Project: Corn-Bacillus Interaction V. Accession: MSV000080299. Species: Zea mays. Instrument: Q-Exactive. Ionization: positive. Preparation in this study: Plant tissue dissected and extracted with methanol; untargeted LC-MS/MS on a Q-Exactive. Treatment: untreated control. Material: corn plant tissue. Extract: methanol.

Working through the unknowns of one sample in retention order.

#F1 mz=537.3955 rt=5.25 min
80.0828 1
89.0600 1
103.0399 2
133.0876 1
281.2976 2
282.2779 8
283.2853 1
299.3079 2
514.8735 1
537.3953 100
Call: Best ion formula, uncertain: C35H53O4+. This scan alone may not settle the call.

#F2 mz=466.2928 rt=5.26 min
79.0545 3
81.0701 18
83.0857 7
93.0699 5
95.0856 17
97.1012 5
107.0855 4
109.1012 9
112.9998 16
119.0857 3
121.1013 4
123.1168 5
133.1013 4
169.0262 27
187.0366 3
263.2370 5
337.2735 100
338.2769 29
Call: [M+NH4]+ of C22H41O7P; a weak lead is CCCCCC=CCC=CCCCCCCCC(=O)OCC(O)COP(=O)(O)OC or something close to it. Likely class: Glycerophospholipids. (p = 0.52).
Peak assignments: 81.0701 C6H9+; 83.0857 C6H11+; 93.0699 C7H9+; 95.0856 C7H11+; 97.1012 C7H13+; 109.1012 C8H13+; 112.9998 CH6O4P+; 121.1013 C9H13+; 123.1168 C9H15+; 169.0262 C4H10O5P+; 263.2370 C18H31O+; 337.2735 C21H37O3+
Chance of each structure for C22H41O7P [M+NH4]+: 0.52 CCCCCC=CCC=CCCCCCCCC(=O)OCC(O)COP(=O)(O)OC; 0.04 CCCCCC=CCC=CCCCCCCCC(=O)OC(CO)COP(=O)(O)OC (in silico); 0.44 not listed

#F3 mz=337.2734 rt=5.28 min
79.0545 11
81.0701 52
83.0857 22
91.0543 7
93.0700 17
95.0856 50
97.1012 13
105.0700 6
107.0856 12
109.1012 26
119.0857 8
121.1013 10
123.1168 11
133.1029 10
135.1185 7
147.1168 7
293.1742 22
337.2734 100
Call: A weak lead: MG 18:2, C21H38O4, [M+H-H2O]+. (p = 0.58).
Peak assignments: 79.0545 C6H7+; 81.0701 C6H9+; 83.0857 C6H11+; 91.0543 C7H7+; 93.0700 C7H9+; 95.0856 C7H11+; 97.1012 C7H13+; 105.0700 C8H9+; 107.0856 C8H11+; 109.1012 C8H13+; 119.0857 C9H11+; 121.1013 C9H13+; 123.1168 C9H15+; 147.1168 C11H15+; 337.2734 precursor

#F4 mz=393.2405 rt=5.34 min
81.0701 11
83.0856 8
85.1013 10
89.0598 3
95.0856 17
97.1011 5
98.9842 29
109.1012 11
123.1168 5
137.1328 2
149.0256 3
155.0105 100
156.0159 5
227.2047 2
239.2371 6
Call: Ion formula C19H38O6P+; adduct and structure open. Likely class: Glycerophospholipids. (p = 0.99).
Peak assignments: 81.0701 C6H9+; 83.0856 C6H11+; 85.1013 C6H13+; 95.0856 C7H11+; 97.1011 C7H13+; 98.9842 H4O4P+; 109.1012 C8H13+; 123.1168 C9H15+; 155.0105 C3H8O5P+; 239.2371 C16H31O+

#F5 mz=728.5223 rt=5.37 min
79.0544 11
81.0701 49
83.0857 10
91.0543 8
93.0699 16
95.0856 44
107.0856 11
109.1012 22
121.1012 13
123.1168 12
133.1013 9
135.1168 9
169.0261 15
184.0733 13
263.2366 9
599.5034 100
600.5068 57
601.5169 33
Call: Best ion formula, uncertain: C40H75NO8P+. (p = 0.79).
Peak assignments: 79.0544 C6H7+; 81.0701 C6H9+; 83.0857 C6H11+; 91.0543 C7H7+; 93.0699 C7H9+; 95.0856 C7H11+; 107.0856 C8H11+; 109.1012 C8H13+; 121.1012 C9H13+; 123.1168 C9H15+; 133.1013 C10H13+; 135.1168 C10H15+; 169.0261 C4H10O5P+; 184.0733 C5H15NO4P+; 263.2366 C18H31O+; 599.5034 C39H67O4+
Chance of each structure for C40H71O8P [M+NH4]+: 0.13 CCCCCC=CCC=CCCCCCCCC(=O)OCC(COP(=O)(O)OC)OC(=O)CCCCCCCC=CCC=CCCCCC; 0.87 not listed

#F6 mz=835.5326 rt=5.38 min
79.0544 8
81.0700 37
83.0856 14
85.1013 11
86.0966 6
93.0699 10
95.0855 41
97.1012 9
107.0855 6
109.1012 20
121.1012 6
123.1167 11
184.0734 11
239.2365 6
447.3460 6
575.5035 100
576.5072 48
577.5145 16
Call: Likely formula C43H79O13P ([M+H]+, ion C43H80O13P+). Likely class: Glycerophospholipids. (p = 0.87).
Peak assignments: 79.0544 C6H7+; 81.0700 C6H9+; 83.0856 C6H11+; 85.1013 C6H13+; 93.0699 C7H9+; 95.0855 C7H11+; 97.1012 C7H13+; 107.0855 C8H11+; 109.1012 C8H13+; 121.1012 C9H13+; 123.1167 C9H15+; 184.0734 C9H12O4+•; 239.2365 C16H31O+; 447.3460 C28H47O4+; 575.5035 C37H67O4+

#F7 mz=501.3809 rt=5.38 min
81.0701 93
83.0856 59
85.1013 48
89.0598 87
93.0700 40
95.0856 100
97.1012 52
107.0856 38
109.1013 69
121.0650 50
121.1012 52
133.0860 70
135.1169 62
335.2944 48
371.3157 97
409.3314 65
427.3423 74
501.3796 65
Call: Low-mass fragments fit 135.1169 C10H15+, 133.0860 C6H13O3+, 121.1012 C9H13+, 121.0650 C8H9O+, 109.1013 C8H13+, 107.0856 C8H11+, 97.1012 C7H13+, 95.0856 C7H11+, 93.0700 C7H9+, 89.0598 C4H9O2+, 85.1013 C6H13+, 83.0856 C6H11+, 81.0701 C6H9+.

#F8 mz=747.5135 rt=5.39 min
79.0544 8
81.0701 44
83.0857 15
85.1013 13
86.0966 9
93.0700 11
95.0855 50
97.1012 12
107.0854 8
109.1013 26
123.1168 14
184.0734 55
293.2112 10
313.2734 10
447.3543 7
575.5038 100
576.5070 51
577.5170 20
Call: Low-mass fragments fit 123.1168 C9H15+, 109.1013 C8H13+, 107.0854 C8H11+, 97.1012 C7H13+, 95.0855 C7H11+, 93.0700 C7H9+, 86.0966 C5H12N+, 85.1013 C6H13+, 83.0857 C6H11+, 81.0701 C6H9+, 79.0544 C6H7+.

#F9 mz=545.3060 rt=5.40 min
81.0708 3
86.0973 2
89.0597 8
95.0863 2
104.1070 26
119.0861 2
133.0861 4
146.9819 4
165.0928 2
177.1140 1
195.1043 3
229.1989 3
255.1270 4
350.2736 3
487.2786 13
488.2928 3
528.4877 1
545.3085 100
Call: Low-mass fragments fit 133.0861 C6H13O3+, 119.0861 C9H11+, 104.1070 C5H14NO+, 89.0597 C4H9O2+.

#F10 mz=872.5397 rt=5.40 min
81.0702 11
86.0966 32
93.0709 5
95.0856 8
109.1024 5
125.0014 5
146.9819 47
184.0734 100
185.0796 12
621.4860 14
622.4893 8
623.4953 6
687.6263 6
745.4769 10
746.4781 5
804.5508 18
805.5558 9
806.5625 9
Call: Low-mass fragments fit 95.0856 C7H11+, 86.0966 C5H12N+, 81.0702 C6H9+.

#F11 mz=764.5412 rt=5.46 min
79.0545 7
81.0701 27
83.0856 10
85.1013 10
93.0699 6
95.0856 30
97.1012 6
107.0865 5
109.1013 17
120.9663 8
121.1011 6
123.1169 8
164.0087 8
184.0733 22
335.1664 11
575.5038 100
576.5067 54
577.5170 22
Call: Low-mass fragments fit 123.1169 C9H15+, 121.1011 C9H13+, 109.1013 C8H13+, 97.1012 C7H13+, 95.0856 C7H11+, 93.0699 C7H9+, 85.1013 C6H13+, 83.0856 C6H11+, 81.0701 C6H9+, 79.0545 C6H7+.

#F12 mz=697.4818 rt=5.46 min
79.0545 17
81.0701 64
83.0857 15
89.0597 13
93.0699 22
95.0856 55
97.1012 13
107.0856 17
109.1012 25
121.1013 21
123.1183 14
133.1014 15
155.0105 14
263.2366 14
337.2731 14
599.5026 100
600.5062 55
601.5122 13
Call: A weak lead: PA 36:4, C39H69O8P, [M+H]+. (p = 0.57).
Peak assignments: 79.0545 C6H7+; 81.0701 C6H9+; 83.0857 C6H11+; 93.0699 C7H9+; 95.0856 C7H11+; 97.1012 C7H13+; 107.0856 C8H11+; 109.1012 C8H13+; 121.1013 C9H13+; 133.1014 C10H13+; 155.0105 C3H8O5P+; 263.2366 C18H31O+; 337.2731 C21H37O3+; 599.5026 C39H67O4+ (H3PO4 lost)

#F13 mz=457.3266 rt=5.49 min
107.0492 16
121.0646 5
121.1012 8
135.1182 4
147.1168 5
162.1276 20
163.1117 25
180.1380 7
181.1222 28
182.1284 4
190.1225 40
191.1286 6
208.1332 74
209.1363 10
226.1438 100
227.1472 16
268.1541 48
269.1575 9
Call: Best ion formula, uncertain: C24H45N2O6+. This ion alone may not settle the call. (p = 0.66).
Peak assignments: 107.0492 C7H7O+; 121.0646 C8H9O+; 121.1012 C9H13+; 147.1168 C11H15+; 162.1276 C11H16N+; 163.1117 C11H15O+; 180.1380 C11H18NO+; 181.1222 C11H17O2+; 190.1225 C12H16NO+; 208.1332 C12H18NO2+; 226.1438 C12H20NO3+; 268.1541 C14H22NO4+

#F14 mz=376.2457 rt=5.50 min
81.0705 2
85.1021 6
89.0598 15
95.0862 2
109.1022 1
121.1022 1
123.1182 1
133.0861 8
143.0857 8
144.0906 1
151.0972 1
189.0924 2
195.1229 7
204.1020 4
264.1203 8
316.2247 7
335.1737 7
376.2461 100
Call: Likely formula C20H35NO4 ([M+Na]+, ion C20H35NNaO4+). (p = 0.80).
Peak assignments: 81.0705 C6H9+; 85.1021 C6H13+; 95.0862 C7H11+; 109.1022 C8H13+; 121.1022 C9H13+; 143.0857 C11H11+; 151.0972 C6H15O4+; 204.1020 C12H14NO2+; 264.1203 C12H19NNaO4+; 316.2247 C18H31NNaO2+ (C2H4O2 lost); 376.2461 precursor

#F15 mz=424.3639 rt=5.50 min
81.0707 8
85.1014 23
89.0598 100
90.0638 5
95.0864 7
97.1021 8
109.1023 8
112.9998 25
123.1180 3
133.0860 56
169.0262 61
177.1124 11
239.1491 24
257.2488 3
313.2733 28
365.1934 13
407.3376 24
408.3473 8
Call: Likely Laureth-5, CCCCCCCCCCCCOCCOCCOCCOCCOCCO or a close isomer (C22H46O6, [M+NH4]+). Likely class: Organooxygen compounds. (p = 0.76).
Peak assignments: 81.0707 C6H9+; 85.1014 C6H13+; 95.0864 C7H11+; 97.1021 C7H13+; 239.1491 C10H23O6+; 313.2733 C19H37O3+; 407.3376 C22H47O6+ (NH3 lost)
Chance of each structure for C22H46O6 [M+NH4]+: 0.76 Laureth-5, CCCCCCCCCCCCOCCOCCOCCOCCOCCO; 0.24 not listed

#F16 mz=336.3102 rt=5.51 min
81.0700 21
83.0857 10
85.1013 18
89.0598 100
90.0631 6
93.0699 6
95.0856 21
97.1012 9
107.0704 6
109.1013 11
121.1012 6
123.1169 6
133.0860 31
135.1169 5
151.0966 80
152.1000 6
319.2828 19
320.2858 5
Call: Likely Triethylene Glycol Monododecyl Ether, CCCCCCCCCCCCOCCOCCOCCO or a close isomer (C18H38O4, [M+NH4]+). Likely class: Organooxygen compounds. (p = 0.78).
Peak assignments: 81.0700 C6H9+; 83.0857 C6H11+; 85.1013 C6H13+; 93.0699 C7H9+; 95.0856 C7H11+; 97.1012 C7H13+; 107.0704 C4H11O3+; 109.1013 C8H13+; 121.1012 C9H13+; 123.1169 C9H15+; 135.1169 C10H15+; 151.0966 C6H15O4+
Chance of each structure for C18H38O4 [M+NH4]+: 0.78 Triethylene Glycol Monododecyl Ether, CCCCCCCCCCCCOCCOCCOCCO; 0.03 2-[2-[2-(3-methylundecoxy)ethoxy]ethoxy]ethanol, CCCCCCCCC(C)CCOCCOCCOCCO; 0.19 not listed

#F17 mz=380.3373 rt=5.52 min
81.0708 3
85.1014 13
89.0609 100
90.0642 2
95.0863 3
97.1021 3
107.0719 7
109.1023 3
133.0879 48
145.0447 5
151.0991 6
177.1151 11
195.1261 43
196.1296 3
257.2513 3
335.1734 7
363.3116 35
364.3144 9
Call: Best ion formula, uncertain: C20H46NO5+. This scan alone may not settle the call.

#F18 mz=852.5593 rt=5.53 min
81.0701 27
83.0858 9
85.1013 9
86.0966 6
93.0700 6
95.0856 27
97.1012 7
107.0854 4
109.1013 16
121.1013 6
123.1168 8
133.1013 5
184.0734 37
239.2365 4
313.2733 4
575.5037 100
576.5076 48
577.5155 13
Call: Best ion formula, uncertain: C43H83NO13P+. Likely class: Glycerophospholipids. This scan alone may not settle the call. (p = 0.86).
Peak assignments: 81.0701 C6H9+; 83.0858 C6H11+; 85.1013 C6H13+; 93.0700 C7H9+; 95.0856 C7H11+; 97.1012 C7H13+; 107.0854 C8H11+; 109.1013 C8H13+; 121.1013 C9H13+; 123.1168 C9H15+; 133.1013 C10H13+; 184.0734 C5H15NO4P+; 239.2365 C16H31O+; 575.5037 C37H67O4+

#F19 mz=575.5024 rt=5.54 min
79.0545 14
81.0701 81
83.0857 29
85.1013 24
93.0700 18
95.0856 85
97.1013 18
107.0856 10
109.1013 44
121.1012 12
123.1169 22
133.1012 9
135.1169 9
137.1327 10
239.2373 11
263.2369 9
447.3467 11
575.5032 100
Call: Best ion formula, uncertain: C37H67O4+. The call may need more than this one scan. (p = 0.52).
Peak assignments: 79.0545 C6H7+; 81.0701 C6H9+; 83.0857 C6H11+; 85.1013 C6H13+; 93.0700 C7H9+; 95.0856 C7H11+; 97.1013 C7H13+; 107.0856 C8H11+; 109.1013 C8H13+; 121.1012 C9H13+; 123.1169 C9H15+; 133.1012 C10H13+; 135.1169 C10H15+; 137.1327 C10H17+; 239.2373 C16H31O+; 263.2369 C18H31O+; 447.3467 C28H47O4+; 575.5032 precursor

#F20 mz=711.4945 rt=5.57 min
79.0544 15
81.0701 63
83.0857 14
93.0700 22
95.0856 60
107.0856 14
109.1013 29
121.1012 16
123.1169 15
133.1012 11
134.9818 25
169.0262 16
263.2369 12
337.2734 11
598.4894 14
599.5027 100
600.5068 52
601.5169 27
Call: [M+H]+ of C40H71O8P; a weak lead is CCCCCC=CCC=CCCCCCCCC(=O)OCC(COP(=O)(O)OC)OC(=O)CCCCCCCC=CCC=CCCCCC or something close to it. Likely class: Glycerophospholipids. (p = 0.56).
Peak assignments: 79.0544 C6H7+; 81.0701 C6H9+; 83.0857 C6H11+; 93.0700 C7H9+; 95.0856 C7H11+; 107.0856 C8H11+; 109.1013 C8H13+; 121.1012 C9H13+; 123.1169 C9H15+; 133.1012 C10H13+; 169.0262 C4H10O5P+; 263.2369 C18H31O+; 337.2734 C21H37O3+; 599.5027 C39H67O4+
Chance of each structure for C40H71O8P [M+H]+: 0.56 CCCCCC=CCC=CCCCCCCCC(=O)OCC(COP(=O)(O)OC)OC(=O)CCCCCCCC=CCC=CCCCCC; 0.44 not listed

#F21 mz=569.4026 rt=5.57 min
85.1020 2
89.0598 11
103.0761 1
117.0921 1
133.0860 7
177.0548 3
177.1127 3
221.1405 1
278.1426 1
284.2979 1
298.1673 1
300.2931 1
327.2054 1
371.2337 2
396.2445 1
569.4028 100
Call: [M+Na]+ of C30H58O8; a weak lead is bis(2,3-dihydroxypropyl) tetracosanedioate, O=C(CCCCCCCCCCCCCCCCCCCCCCC(=O)OCC(O)CO)OCC(O)CO or something close to it. This ion alone may not settle the call. (p = 0.51).
Peak assignments: 85.1020 C6H13+; 103.0761 C5H11O2+; 177.0548 C10H9O3+; 569.4028 precursor

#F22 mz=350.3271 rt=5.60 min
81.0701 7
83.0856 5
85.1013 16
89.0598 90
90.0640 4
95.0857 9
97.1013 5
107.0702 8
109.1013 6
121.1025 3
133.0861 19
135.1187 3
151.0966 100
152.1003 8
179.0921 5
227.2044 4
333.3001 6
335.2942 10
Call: [M+NH4]+ of C19H40O4; a weak lead is 2-[2-(2-tridecoxyethoxy)ethoxy]ethanol, CCCCCCCCCCCCCOCCOCCOCCO or something close to it. Likely class: Organooxygen compounds. (p = 0.57).
Peak assignments: 81.0701 C6H9+; 83.0856 C6H11+; 85.1013 C6H13+; 95.0857 C7H11+; 97.1013 C7H13+; 107.0702 C4H11O3+; 109.1013 C8H13+; 151.0966 C6H15O4+; 333.3001 C19H41O4+ (NH3 lost)
Chance of each structure for C19H40O4 [M+NH4]+: 0.57 2-[2-(2-tridecoxyethoxy)ethoxy]ethanol, CCCCCCCCCCCCCOCCOCCOCCO; 0.43 not listed

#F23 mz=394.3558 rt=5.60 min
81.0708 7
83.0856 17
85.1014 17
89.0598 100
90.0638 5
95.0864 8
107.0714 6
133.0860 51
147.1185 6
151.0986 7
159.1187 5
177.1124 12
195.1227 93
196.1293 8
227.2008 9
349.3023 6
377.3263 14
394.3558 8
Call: Low-mass fragments fit 133.0860 C6H13O3+, 89.0598 C4H9O2+, 85.1014 C6H13+, 83.0856 C6H11+.

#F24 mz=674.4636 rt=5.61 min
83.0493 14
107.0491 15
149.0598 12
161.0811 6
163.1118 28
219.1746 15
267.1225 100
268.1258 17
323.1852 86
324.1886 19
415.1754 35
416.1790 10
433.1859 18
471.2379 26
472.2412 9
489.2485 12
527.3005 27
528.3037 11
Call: [M+NH4]+ of C39H60O8, probably CC(C)(C)c1cc(CCC(=O)OCC(CO)(CO)COC(=O)CCc2cc(C(C)(C)C)c(O)c(C(C)(C)C)c2)cc(C(C)(C)C)c1O. Likely class: Benzene and substituted derivatives. (p = 0.76).
Peak assignments: 83.0493 C5H7O+; 107.0491 C7H7O+ hydroxybenzyl; 149.0598 C9H9O2+; 161.0811 C7H13O4+; 163.1118 C11H15O+; 219.1746 C15H23O+ from *Cc1cc(C(C)(C)C)c(O)c(C(C)(C)C)c1; 267.1225 C14H19O5+; 323.1852 C18H27O5+; 433.1859 C23H29O8+; 489.2485 C27H37O8+
Chance of each structure for C39H60O8 [M+NH4]+: 0.76 CC(C)(C)c1cc(CCC(=O)OCC(CO)(CO)COC(=O)CCc2cc(C(C)(C)C)c(O)c(C(C)(C)C)c2)cc(C(C)(C)C)c1O; 0.24 not listed

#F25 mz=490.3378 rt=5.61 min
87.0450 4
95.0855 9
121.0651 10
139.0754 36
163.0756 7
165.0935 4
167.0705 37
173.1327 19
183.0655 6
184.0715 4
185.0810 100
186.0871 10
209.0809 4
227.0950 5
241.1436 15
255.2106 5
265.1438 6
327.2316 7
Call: Likely formula C25H44O8 ([M+NH4]+, ion C25H48NO8+). Likely class: Carboxylic acids and derivatives. (p = 0.89).
Peak assignments: 95.0855 C7H11+; 121.0651 C8H9O+; 139.0754 C8H11O2+; 163.0756 C10H11O2+; 167.0705 C9H11O3+; 173.1327 C13H17+; 183.0655 C9H11O4+; 185.0810 C9H13O4+; 209.0809 C11H13O4+; 241.1436 C13H21O4+; 255.2106 C19H27+; 265.1438 C15H21O4+; 327.2316 C22H31O2+
